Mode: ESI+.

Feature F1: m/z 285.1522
81.070 <38>[C6H9+]  93.070 <39>[C7H9+]  95.086 <39>[C7H11+]  107.086 <38>[C8H11+]  119.086 <40>[C9H11+]  121.101 <44>  123.081 <49>  133.101 <40>[C10H13+]  137.133 <100>[C10H17+]  139.075 <45>[C8H11O2+]  145.101 <44>[C11H13+]  163.112 <44>[C11H15O+]  165.091 <78>[C10H13O2+]  193.086 <39>[C11H13O3+ (loss of C4H12S)]  195.138 <37>[C12H19O2+ (loss of C3H6OS)]  197.063 <69>[C10H13O2S+ (loss of C5H12O)]  203.143 <35>[C14H19O+ (loss of CH6O2S)]  211.097 <100>  227.128 <51>  249.151 <34>  267.137 <52>  285.151 <98>[precursor]
What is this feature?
Ion formula probably C15H25O3S+. RT 374 s.

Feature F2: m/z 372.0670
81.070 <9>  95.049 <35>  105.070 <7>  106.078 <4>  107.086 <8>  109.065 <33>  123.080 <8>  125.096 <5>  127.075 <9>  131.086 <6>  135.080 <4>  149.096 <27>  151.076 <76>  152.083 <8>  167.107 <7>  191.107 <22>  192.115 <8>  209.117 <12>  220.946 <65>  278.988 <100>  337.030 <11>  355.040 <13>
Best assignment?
Ranked ion formulas (unconfirmed): C15H19NO6PS+ (score 0.55, explains 91%); C16H19ClNO5S+ (score 0.19, explains 91%). The first would be C15H18NO6PS as [M+H]+. Assuming C15H19NO6PS+: fragment formulas: 355.040 C15H16O6PS+, 337.030 C15H14O5PS+, 278.988 C12H8O4PS+, 209.117 C12H17O3+, 191.107 C12H15O2+, 167.107 C10H15O2+, 151.076 C9H11O2+, 149.096 C10H13O+, 135.080 C9H11O+, 131.086 C10H11+, 127.075 C7H11O2+, 125.096 C8H13O+, 109.065 C7H9O+, 107.086 C8H11+, 105.070 C8H9+, 95.049 C6H7O+, 81.070 C6H9+. Losses from the precursor: NH3 to 355.040, H2O + NH3 to 337.030. RT 377 s.

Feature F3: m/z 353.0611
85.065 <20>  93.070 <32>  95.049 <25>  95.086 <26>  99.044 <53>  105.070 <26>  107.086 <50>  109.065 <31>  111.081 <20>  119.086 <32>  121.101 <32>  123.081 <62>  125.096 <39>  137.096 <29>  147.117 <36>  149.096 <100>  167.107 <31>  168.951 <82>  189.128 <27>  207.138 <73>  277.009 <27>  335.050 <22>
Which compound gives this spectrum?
Losses from the precursor: H2O to 335.050. Low-mass fragments fit 149.096 C10H13O+, 147.117 C11H15+, 137.096 C9H13O+, 125.096 C8H13O+, 119.086 C9H11+, 111.081 C7H11O+, 109.065 C7H9O+, 107.086 C8H11+, 105.070 C8H9+, 99.044 C5H7O2+, 95.086 C7H11+, 95.049 C6H7O+, 93.070 C7H9+, 85.065 C5H9O+. RT 391 s.

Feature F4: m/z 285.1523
93.070 <24>[C7H9+]  95.086 <25>[C7H11+]  97.065 <37>[C6H9O+]  107.086 <30>[C8H11+]  109.101 <39>[C8H13+]  121.101 <32>  123.081 <29>  123.117 <34>[C9H15+]  133.101 <30>[C10H13+]  137.096 <27>[C9H13O+]  141.091 <37>[C8H13O2+]  145.101 <27>[C11H13+]  147.117 <31>[C11H15+]  149.096 <26>[C10H13O+]  163.112 <37>[C11H15O+]  191.143 <23>[C13H19O+ (loss of C2H6O2S)]  209.100 <24>[C12H17OS+ (loss of C3H8O2)]  217.159 <25>[C15H21O+ (loss of H4O2S)]  235.170 <27>[C15H23O2+ (loss of H2OS)]  249.129 <23>  267.141 <83>[C15H23O2S+ (loss of H2O)]  285.152 <100>[precursor]
Annotation?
Ion C15H25O3S+, likely [M+H]+ of C15H24O3S; structure open. This scan alone may not settle the call. RT 394 s.

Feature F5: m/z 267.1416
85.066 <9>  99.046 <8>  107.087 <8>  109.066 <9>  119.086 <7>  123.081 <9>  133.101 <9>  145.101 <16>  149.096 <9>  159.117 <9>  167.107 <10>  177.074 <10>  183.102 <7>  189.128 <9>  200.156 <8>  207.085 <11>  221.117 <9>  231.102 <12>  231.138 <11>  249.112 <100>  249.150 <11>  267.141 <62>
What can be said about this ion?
Ion formula probably C15H23O2S+. This spectrum alone may not be enough to confirm it. Some main peaks are unassigned, so the spectrum may be mixed. RT 395 s.

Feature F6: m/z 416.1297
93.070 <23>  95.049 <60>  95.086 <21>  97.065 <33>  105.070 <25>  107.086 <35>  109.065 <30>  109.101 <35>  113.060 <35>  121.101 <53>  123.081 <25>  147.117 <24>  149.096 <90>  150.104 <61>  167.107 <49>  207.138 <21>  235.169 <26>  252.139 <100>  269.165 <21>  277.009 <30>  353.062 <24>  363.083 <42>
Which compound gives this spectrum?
Low-mass fragments fit 167.107 C10H15O2+, 149.096 C10H13O+, 147.117 C11H15+, 113.060 C6H9O2+, 109.101 C8H13+, 109.065 C7H9O+, 107.086 C8H11+, 105.070 C8H9+, 97.065 C6H9O+, 95.086 C7H11+, 95.049 C6H7O+, 93.070 C7H9+. RT 395 s.

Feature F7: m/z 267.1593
85.065 <13>[C5H9O+]  93.070 <10>[C7H9+]  99.044 <12>[C5H7O2+]  107.086 <11>[C8H11+]  109.065 <13>[C7H9O+]  119.086 <9>[C9H11+]  123.080 <13>  133.101 <11>[C10H13+]  145.101 <26>[C11H13+]  149.096 <11>[C10H13O+]  159.117 <14>[C12H15+]  167.107 <13>[C10H15O2+]  171.117 <10>[C13H15+ (loss of C2H8O4)]  177.073 <10>  183.102 <14>[C10H15O3+ (loss of C5H8O)]  189.128 <13>[C13H17O+ (loss of C2H6O3)]  207.084 <12>  221.117 <9>[C13H17O3+ (loss of C2H6O)]  231.102 <13>  231.138 <14>[C15H19O2+ (loss of 2 H2O)]  249.112 <100>  249.150 <15>
Annotation?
Ion formula C15H23O4+; adduct and structure open. RT 395 s.
Chance of each structure for C15H22O4 [M+H]+: CC1=COC2OC3(C)CCC4C(C)CCC1C24OO3: 0.19; not listed: 0.81

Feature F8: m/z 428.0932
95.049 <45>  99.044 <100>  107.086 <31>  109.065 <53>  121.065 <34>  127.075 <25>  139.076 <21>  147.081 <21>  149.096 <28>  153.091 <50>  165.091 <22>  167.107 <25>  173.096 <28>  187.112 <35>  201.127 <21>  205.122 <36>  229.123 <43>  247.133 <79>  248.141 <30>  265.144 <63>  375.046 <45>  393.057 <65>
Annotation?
Ranked ion formulas (unconfirmed): C19H23ClNO6S+ (score 0.09, explains 100%). Losses from the precursor: H2O + NH3 to 393.057. Low-mass fragments fit 165.091 C10H13O2+, 153.091 C9H13O2+, 149.096 C10H13O+, 139.076 C8H11O2+, 127.075 C7H11O2+, 121.065 C8H9O+, 109.065 C7H9O+, 107.086 C8H11+, 99.044 C5H7O2+, 95.049 C6H7O+. RT 396 s.

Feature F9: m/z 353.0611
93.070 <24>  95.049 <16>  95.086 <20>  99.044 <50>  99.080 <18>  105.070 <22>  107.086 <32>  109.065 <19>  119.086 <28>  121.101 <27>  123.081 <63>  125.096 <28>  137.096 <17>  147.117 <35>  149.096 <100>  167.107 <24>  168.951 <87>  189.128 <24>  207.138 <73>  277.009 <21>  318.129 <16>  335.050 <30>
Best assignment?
Losses from the precursor: H2O to 335.050. Low-mass fragments fit 149.096 C10H13O+, 147.117 C11H15+, 137.096 C9H13O+, 125.096 C8H13O+, 119.086 C9H11+, 109.065 C7H9O+, 107.086 C8H11+, 105.070 C8H9+, 99.080 C6H11O+, 99.044 C5H7O2+, 95.086 C7H11+, 95.049 C6H7O+, 93.070 C7H9+. RT 397 s.

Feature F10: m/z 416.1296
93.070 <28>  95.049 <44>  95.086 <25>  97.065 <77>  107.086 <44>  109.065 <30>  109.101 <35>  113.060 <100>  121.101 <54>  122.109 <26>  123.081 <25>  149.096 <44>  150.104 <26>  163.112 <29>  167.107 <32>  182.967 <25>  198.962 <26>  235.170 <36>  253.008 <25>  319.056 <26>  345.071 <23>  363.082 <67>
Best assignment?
Ranked ion formulas (unconfirmed): C12H28NNaO11P+ (score 0.09, explains 100%). Low-mass fragments fit 163.112 C11H15O+, 149.096 C10H13O+, 113.060 C6H9O2+, 109.101 C8H13+, 109.065 C7H9O+, 107.086 C8H11+, 97.065 C6H9O+, 95.086 C7H11+, 95.049 C6H7O+, 93.070 C7H9+. RT 400 s.

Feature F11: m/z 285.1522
93.070 <21>[C7H9+]  95.086 <20>[C7H11+]  97.065 <30>[C6H9O+]  99.044 <27>[C5H7O2+]  107.086 <26>[C8H11+]  109.065 <19>[C7H9O+]  119.086 <21>[C9H11+]  121.101 <25>  123.080 <21>  125.096 <21>[C8H13O+]  133.101 <24>[C10H13+]  137.096 <20>[C9H13O+]  145.101 <20>[C11H13+]  147.117 <22>[C11H15+]  149.096 <33>[C10H13O+]  163.112 <33>[C11H15O+]  167.107 <23>[C10H15O2+]  189.128 <22>[C13H17O+ (loss of C2H8O2S)]  217.159 <23>[C15H21O+ (loss of H4O2S)]  219.175 <28>[C15H23O+ (loss of H2O2S)]  267.140 <39>  285.152 <100>[precursor]
Which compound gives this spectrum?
Ion C15H25O3S+, likely [M+H]+ of C15H24O3S; structure open. This scan alone may not settle the call. RT 400 s.

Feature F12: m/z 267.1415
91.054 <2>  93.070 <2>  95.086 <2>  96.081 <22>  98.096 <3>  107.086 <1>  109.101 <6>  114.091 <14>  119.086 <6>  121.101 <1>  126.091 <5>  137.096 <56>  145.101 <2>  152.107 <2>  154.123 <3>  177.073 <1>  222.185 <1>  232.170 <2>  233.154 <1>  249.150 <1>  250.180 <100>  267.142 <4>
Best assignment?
Low-mass fragments fit 137.096 C9H13O+, 126.091 C7H12NO+, 119.086 C9H11+, 114.091 C6H12NO+, 109.101 C8H13+, 96.081 C6H10N+. RT 402 s.

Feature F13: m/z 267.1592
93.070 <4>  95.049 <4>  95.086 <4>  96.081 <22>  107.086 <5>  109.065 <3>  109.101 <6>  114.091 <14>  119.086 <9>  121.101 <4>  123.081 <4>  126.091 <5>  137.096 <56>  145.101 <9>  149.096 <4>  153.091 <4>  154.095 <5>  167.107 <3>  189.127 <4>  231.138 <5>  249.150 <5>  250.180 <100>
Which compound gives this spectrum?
Ion C15H23O4+, likely [M+H]+ of C15H22O4; structure open. Some main peaks are unassigned, so the spectrum may be mixed. RT 403 s.

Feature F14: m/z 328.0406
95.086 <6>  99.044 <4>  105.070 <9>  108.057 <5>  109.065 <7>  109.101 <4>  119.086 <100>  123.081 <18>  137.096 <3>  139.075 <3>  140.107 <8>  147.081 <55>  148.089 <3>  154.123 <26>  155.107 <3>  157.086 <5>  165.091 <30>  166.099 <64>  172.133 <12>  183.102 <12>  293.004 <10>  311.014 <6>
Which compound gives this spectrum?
Ranked ion formulas (unconfirmed): C14H15ClNO4S+ (score 0.39, explains 89%). Losses from the precursor: H2O + NH3 to 293.004. Low-mass fragments fit 119.086 C9H11+, 109.065 C7H9O+, 105.070 C8H9+, 95.086 C7H11+. RT 407 s.

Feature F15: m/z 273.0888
81.070 <4>[C6H9+]  95.049 <5>[C6H7O+]  95.086 <3>  98.984 <4>[H4O4P+]  99.081 <22>[C6H11O+]  107.049 <3>  107.086 <3>  109.065 <3>  109.101 <2>  115.054 <4>  117.070 <10>[C9H9+]  121.101 <2>  135.081 <2>  175.016 <100>[C6H8O4P+ (loss of C6H10O)]  185.098 <2>  187.016 <47>[C7H8O4P+ (loss of C5H10O)]  197.037 <2>  205.026 <6>[C7H10O5P+ (loss of C5H8)]  215.047 <91>[C9H12O4P+ (loss of C3H6O)]  255.138 <2>  255.178 <3>  273.089 <5>[precursor]
Annotation?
Ion formula probably C12H18O5P+. RT 415 s.

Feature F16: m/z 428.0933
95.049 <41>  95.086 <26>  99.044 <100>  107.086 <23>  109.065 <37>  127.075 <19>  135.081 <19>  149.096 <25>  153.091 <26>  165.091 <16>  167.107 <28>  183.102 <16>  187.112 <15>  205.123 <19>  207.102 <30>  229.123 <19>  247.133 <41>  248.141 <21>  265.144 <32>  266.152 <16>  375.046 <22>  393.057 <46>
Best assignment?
Ranked ion formulas (unconfirmed): C19H23ClNO6S+ (score 0.09, explains 100%). Losses from the precursor: H2O + NH3 to 393.057. Low-mass fragments fit 167.107 C10H15O2+, 153.091 C9H13O2+, 149.096 C10H13O+, 135.081 C9H11O+, 127.075 C7H11O2+, 109.065 C7H9O+, 107.086 C8H11+, 99.044 C5H7O2+, 95.086 C7H11+, 95.049 C6H7O+. RT 416 s.

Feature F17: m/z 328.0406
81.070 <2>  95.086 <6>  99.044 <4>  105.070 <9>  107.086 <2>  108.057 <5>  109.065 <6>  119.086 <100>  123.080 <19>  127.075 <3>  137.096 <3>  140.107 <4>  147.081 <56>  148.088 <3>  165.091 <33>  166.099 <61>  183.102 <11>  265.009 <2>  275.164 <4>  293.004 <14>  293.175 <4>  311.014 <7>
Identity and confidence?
Ranked ion formulas (unconfirmed): C14H15ClNO4S+ (score 0.38, explains 94%). Losses from the precursor: H2O + NH3 to 293.004. Low-mass fragments fit 119.086 C9H11+, 109.065 C7H9O+, 105.070 C8H9+, 95.086 C7H11+. RT 418 s.

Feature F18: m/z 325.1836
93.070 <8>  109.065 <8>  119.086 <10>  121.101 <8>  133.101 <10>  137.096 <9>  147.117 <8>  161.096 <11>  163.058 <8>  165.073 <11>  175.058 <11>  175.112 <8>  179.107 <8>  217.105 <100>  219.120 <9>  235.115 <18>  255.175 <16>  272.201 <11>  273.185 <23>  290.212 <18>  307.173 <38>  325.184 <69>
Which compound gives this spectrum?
Ranked ion formulas (unconfirmed): C18H29O3S+ (score 0.81, explains 77%). Assuming C18H29O3S+: fragment formulas: 307.173 C18H27O2S+, 273.185 C18H25O2+, 255.175 C18H23O+, 235.115 C14H19OS+, 219.120 C14H19S+, 179.107 C11H15O2+, 175.112 C12H15O+, 175.058 C11H11S+, 165.073 C10H13S+, 163.058 C10H11S+, 161.096 C11H13O+, 147.117 C11H15+, 137.096 C9H13O+, 133.101 C10H13+, 119.086 C9H11+, 109.065 C7H9O+, 93.070 C7H9+. Losses from the precursor: H2O to 307.173. RT 420 s.

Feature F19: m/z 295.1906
95.086 <13>[C7H11+]  99.044 <11>[C5H7O2+]  107.086 <17>[C8H11+]  109.065 <39>[C7H9O+]  119.086 <13>[C9H11+]  121.101 <10>  123.081 <20>  125.096 <53>[C8H13O+]  137.096 <10>[C9H13O+]  149.096 <11>[C10H13O+]  157.050 <41>[C7H9O4+]  158.053 <53>  159.117 <22>[C12H15+]  167.107 <100>[C10H15O2+]  177.128 <12>[C12H17O+]  199.148 <12>[C15H19+ (loss of C2H8O4)]  201.128 <13>[C14H17O+ (loss of C3H10O3)]  204.095 <11>  219.138 <10>[C14H19O2+ (loss of C3H8O2)]  259.170 <17>[C17H23O2+ (loss of 2 H2O)]  277.180 <19>[C17H25O3+ (loss of H2O)]  295.190 <10>[precursor]
Best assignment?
Ion C17H27O4+, likely [M+H]+ of C17H26O4; structure open. RT 420 s.

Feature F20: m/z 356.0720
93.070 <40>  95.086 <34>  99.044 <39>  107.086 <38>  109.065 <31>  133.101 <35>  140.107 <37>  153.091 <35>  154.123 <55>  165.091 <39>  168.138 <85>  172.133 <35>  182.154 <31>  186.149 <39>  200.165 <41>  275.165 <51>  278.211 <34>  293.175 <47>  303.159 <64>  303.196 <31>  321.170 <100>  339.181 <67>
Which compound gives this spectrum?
Low-mass fragments fit 154.123 C9H16NO+, 153.091 C9H13O2+, 140.107 C8H14NO+, 133.101 C10H13+, 109.065 C7H9O+, 107.086 C8H11+, 99.044 C5H7O2+, 95.086 C7H11+, 93.070 C7H9+. RT 421 s.

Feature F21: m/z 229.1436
79.054 <5>[C6H7+]  81.070 <23>[C6H9+]  85.029 <7>[C4H5O2+]  91.054 <12>[C7H7+]  93.070 <5>[C7H9+]  95.086 <7>[C7H11+]  97.065 <7>[C6H9O+]  105.070 <17>[C8H9+]  107.086 <10>[C8H11+]  109.065 <5>[C7H9O+]  111.081 <6>[C7H11O+]  119.086 <16>[C9H11+]  121.101 <13>  123.117 <18>[C9H15+]  133.101 <9>[C10H13+ (loss of C2H8O4)]  147.117 <96>[C11H15+ (loss of CH6O4)]  157.101 <16>[C12H13+ (loss of H8O4)]  165.128 <45>[C11H17O+ (loss of CH2O2 + H2O)]  175.112 <21>[C12H15O+ (loss of 3 H2O)]  193.122 <9>[C12H17O2+ (loss of 2 H2O)]  211.132 <10>[C12H19O3+ (loss of H2O)]  229.144 <100>[precursor]
What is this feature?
Probably FA 12:2;O2, C12H20O4, as [M+H]+. RT 422 s.

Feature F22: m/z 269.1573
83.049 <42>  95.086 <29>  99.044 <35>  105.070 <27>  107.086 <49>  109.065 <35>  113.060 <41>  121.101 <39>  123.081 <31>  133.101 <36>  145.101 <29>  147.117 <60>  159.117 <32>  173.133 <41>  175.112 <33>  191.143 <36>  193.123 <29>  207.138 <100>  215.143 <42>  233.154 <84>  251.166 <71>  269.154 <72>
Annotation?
Low-mass fragments fit 147.117 C11H15+, 133.101 C10H13+, 113.060 C6H9O2+, 109.065 C7H9O+, 107.086 C8H11+, 105.070 C8H9+, 99.044 C5H7O2+, 95.086 C7H11+, 83.049 C5H7O+. RT 422 s.

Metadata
Source given for the study: environmental samples
Acquired on: Q Exactive
Study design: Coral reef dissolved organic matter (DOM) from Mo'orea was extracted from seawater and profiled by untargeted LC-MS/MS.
Material: seawater DOM (PPL extract)
Method: Q Exactive LC-MS/MS, PPL extract
Setting: coral reef, Mo'orea
Project: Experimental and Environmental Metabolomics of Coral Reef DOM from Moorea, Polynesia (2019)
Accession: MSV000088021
